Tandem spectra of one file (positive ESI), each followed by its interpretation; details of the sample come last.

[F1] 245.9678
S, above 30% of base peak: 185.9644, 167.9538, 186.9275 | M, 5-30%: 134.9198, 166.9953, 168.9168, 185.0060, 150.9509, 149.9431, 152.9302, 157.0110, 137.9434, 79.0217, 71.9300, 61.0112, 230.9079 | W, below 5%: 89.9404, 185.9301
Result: Likely inorganic or metal-containing ion. Confidence 0.80. RT = 52 s

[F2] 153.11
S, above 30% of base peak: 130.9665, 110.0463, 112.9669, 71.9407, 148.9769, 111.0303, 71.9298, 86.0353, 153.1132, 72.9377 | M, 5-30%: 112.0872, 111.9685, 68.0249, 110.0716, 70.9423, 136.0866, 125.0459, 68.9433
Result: Likely inorganic or metal-containing ion. This scan alone may not settle the call. Confidence 0.78. RT = 50 s

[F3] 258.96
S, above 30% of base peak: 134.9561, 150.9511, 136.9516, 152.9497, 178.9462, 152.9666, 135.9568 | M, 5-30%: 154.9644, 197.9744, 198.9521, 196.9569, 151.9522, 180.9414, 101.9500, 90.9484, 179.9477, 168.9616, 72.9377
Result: Likely inorganic or metal-containing ion. Confidence 0.80. RT = 53 s

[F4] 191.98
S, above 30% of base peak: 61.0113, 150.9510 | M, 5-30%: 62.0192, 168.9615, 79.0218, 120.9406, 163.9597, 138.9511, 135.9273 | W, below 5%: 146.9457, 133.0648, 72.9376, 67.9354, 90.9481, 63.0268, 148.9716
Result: Likely inorganic or metal-containing ion. Confidence 0.80. RT = 52 s

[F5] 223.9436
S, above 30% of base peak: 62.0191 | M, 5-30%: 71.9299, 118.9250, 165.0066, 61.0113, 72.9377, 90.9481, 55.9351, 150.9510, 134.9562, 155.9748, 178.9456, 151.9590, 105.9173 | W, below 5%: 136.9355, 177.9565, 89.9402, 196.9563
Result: Likely inorganic or metal-containing ion. Confidence 0.80. RT = 51 s

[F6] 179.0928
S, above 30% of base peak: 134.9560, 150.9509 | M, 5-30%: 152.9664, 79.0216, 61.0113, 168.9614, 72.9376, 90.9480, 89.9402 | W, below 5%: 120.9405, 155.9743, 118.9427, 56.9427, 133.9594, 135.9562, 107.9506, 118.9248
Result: Likely inorganic or metal-containing ion. Confidence 0.80. RT = 50 s

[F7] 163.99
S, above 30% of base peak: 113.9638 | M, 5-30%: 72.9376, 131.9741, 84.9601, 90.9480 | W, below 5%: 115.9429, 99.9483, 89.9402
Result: Likely inorganic or metal-containing ion. Confidence 0.80. RT = 50 s

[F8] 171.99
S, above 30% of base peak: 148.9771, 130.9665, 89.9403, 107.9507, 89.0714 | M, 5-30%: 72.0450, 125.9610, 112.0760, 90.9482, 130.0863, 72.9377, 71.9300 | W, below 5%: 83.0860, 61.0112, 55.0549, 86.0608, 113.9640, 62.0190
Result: Likely inorganic or metal-containing ion. Confidence 0.80. RT = 52 s

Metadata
Source: Euphorbiaceae
Mass spectrometer: Q-Exactive Plus
Study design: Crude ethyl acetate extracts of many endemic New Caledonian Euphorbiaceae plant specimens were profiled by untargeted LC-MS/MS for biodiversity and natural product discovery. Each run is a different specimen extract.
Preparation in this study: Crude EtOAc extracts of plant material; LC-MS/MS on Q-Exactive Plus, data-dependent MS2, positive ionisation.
Setting: New Caledonia
Extract: ethyl acetate
Method: Q-Exactive Plus, ddMS2, positive mode
Material: plant crude extract
Title: New Caledonian Euphorbiaceae part2
